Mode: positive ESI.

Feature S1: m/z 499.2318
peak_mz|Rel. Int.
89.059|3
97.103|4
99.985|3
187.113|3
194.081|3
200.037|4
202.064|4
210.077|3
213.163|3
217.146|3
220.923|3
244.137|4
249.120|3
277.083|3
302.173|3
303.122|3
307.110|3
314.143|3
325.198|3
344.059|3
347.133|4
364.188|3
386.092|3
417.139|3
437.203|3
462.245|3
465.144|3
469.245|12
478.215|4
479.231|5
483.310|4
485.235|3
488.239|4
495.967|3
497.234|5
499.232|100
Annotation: The ion is C26H36NaO8+. This ion alone may not settle the call. Elutes at 202 s.

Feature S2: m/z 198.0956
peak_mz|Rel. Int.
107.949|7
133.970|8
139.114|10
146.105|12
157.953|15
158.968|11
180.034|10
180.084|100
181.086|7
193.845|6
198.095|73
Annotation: Precursor loses H2O to 180.084. Tentative formulas, best first: C10H16NOS+ (score 0.12, explains 27%). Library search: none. Elutes at 231 s.

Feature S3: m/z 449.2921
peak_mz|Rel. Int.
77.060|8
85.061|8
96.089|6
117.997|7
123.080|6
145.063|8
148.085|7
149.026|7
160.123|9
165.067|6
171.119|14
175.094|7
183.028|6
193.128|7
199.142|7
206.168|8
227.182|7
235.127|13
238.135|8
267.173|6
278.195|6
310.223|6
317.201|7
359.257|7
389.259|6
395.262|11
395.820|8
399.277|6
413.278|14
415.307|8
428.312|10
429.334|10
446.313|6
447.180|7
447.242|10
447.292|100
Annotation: Precursor loses 3 H2O to 395.262. Fragments with one fitting formula: 77.060 C3H9O2+. No formula scored well. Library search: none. Elutes at 242 s.

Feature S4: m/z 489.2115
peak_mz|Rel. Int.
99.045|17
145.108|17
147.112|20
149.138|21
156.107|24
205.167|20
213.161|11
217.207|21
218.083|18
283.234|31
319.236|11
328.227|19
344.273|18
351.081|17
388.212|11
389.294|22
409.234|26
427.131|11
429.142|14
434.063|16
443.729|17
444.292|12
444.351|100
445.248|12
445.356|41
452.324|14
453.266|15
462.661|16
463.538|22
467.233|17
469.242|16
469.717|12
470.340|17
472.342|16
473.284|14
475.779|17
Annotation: Fragments with one fitting formula: 147.112 C6H15N2O2+, 145.108 C5H13N4O+, 99.045 C5H7O2+. No formula scored well. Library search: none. Elutes at 284 s.

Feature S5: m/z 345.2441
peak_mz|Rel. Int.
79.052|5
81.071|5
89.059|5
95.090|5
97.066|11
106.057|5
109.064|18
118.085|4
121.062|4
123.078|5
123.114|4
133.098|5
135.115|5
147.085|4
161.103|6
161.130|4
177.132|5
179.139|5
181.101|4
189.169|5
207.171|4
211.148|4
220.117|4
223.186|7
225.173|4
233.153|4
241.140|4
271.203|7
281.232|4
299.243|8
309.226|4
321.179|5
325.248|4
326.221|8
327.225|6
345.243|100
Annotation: Best ion formula, uncertain: C22H33O3+. This scan alone may not settle the call. Elutes at 319 s.

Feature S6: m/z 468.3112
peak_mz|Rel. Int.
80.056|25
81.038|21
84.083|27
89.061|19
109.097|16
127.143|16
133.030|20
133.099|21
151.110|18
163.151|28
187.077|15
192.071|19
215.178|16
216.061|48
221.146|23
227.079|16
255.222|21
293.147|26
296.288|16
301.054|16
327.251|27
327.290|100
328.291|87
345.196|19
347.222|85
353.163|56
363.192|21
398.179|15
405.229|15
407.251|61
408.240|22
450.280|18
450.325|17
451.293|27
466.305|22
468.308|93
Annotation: Best ion formula, uncertain: C29H42NO4+. Elutes at 364 s.

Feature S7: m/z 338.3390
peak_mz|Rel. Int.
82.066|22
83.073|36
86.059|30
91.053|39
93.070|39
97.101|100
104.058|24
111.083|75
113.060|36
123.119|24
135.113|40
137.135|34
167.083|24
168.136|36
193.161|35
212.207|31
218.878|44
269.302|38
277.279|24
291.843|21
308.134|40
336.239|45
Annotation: Fragments with one fitting formula: 113.060 C6H9O2+, 97.101 C7H13+, 93.070 C7H9+. No formula scored well. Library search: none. Elutes at 423 s.

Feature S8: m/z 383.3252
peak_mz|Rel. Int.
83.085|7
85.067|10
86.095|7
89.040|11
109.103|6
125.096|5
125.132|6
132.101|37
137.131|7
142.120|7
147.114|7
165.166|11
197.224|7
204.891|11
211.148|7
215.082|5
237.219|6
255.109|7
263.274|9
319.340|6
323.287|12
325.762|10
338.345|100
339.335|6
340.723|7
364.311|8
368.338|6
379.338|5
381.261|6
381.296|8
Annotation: Fragments with one fitting formula: 137.131 C10H17+, 125.132 C9H17+, 83.085 C6H11+. No formula scored well. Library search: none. Elutes at 465 s.

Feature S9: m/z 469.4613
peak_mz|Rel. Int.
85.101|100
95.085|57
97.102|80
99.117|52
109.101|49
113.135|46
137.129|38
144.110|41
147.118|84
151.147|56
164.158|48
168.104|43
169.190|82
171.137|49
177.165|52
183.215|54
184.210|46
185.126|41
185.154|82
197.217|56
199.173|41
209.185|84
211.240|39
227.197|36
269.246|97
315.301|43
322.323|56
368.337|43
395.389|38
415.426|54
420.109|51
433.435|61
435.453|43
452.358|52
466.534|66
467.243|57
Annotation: Best ion formula, uncertain: C30H61O3+. Some main peaks are unassigned, so the spectrum may be mixed. Elutes at 574 s.

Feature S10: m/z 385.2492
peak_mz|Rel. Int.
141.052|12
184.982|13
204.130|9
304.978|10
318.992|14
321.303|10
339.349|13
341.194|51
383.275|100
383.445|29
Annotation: Best ion formula, uncertain: C20H37N2O3S+. This scan alone may not settle the call. Elutes at 630 s.

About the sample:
Organism or sample type: Homo sapiens
MS platform: maXis impact HD
Extract: 90% ethanol-water
Method: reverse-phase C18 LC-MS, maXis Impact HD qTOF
Material: stool (fecal swab)
Study: American Gut Phase 1 - Metabolomics
